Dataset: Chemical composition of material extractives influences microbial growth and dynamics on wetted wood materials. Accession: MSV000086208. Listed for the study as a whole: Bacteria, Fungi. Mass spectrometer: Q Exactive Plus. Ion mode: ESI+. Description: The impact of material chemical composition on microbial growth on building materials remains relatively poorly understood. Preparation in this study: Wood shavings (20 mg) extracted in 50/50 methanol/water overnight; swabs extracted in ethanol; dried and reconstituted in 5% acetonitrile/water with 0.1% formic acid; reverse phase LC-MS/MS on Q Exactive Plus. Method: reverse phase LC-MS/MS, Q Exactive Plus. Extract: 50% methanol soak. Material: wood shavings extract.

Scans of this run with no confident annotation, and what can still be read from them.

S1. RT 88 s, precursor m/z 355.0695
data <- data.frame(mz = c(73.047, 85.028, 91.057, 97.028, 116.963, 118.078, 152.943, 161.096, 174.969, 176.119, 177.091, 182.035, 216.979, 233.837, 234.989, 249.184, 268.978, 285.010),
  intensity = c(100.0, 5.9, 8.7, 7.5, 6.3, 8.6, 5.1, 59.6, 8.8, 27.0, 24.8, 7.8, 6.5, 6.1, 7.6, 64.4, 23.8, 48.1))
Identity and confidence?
Likely siloxane background ion. This scan alone may not settle the call.

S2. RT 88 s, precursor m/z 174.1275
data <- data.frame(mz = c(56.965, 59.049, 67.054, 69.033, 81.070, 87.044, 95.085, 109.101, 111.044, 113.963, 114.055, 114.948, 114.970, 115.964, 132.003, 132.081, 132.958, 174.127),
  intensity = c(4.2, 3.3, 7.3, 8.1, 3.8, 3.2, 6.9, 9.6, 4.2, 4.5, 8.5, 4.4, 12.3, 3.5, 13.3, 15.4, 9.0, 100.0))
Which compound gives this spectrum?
Neutral losses: C3H6 to 132.081. Best ion formula, uncertain: C12H16N+.

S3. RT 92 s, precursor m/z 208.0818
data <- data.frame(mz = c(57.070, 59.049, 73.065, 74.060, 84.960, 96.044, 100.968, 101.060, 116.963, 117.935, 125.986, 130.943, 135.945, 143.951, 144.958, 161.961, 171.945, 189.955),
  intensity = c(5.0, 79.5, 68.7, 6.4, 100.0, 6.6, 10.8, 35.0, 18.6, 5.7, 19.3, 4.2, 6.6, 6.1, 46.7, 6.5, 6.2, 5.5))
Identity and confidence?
Composition C7H14NO6+; not identified further. This scan alone may not settle the call. Some main peaks are unassigned, so the spectrum may be mixed.

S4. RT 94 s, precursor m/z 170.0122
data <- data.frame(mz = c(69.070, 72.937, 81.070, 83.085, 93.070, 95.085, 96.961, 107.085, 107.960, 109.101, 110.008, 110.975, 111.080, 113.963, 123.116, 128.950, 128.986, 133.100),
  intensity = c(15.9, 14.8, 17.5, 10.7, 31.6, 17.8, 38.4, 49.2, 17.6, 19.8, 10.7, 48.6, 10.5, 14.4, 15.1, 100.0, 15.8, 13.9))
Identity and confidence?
No annotation.

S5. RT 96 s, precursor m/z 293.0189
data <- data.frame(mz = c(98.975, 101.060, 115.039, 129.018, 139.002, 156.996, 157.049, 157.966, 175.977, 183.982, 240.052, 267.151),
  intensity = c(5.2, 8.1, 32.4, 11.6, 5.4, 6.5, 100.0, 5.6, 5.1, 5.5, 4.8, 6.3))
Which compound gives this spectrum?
Small ions: 115.039 C5H7O3+. Tentative formulas, best first: C7H9N4O7S+ 0.33.

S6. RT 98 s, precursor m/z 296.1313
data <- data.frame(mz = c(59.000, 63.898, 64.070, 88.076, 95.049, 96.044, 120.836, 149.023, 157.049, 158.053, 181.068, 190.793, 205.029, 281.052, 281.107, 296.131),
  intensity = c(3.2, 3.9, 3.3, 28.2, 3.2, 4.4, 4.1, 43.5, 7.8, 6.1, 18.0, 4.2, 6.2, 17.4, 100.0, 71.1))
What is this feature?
Tentative formulas, best first: C15H22NO3S+ 0.61. The first would be C15H21NO3S as [M+H]+. If C15H22NO3S+: fragments: 181.068 C10H13OS+, 149.023 C8H5O3+, 88.076 C4H10NO+.

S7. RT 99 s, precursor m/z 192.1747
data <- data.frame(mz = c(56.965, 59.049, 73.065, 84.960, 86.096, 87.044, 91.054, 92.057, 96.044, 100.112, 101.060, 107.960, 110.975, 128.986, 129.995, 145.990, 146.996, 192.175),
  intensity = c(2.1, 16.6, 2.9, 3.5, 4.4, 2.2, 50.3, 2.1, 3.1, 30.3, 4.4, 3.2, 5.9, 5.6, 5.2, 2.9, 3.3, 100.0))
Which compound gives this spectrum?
[M]+ of C13H22N; best candidate, uncertain: Benzyl-triethylammonium, CC[N+](CC)(CC)Cc1ccccc1. This spectrum alone may not be enough to confirm it.
Structure candidates for C13H22N [M]+, most likely first: 50% Benzyl-triethylammonium, CC[N+](CC)(CC)Cc1ccccc1 | 50% none of these

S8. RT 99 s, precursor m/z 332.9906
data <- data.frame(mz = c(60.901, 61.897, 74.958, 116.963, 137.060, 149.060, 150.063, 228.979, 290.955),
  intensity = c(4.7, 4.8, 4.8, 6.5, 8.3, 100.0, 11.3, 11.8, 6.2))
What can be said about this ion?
Tentative formulas, best first: C11H9O10S+ 0.23.
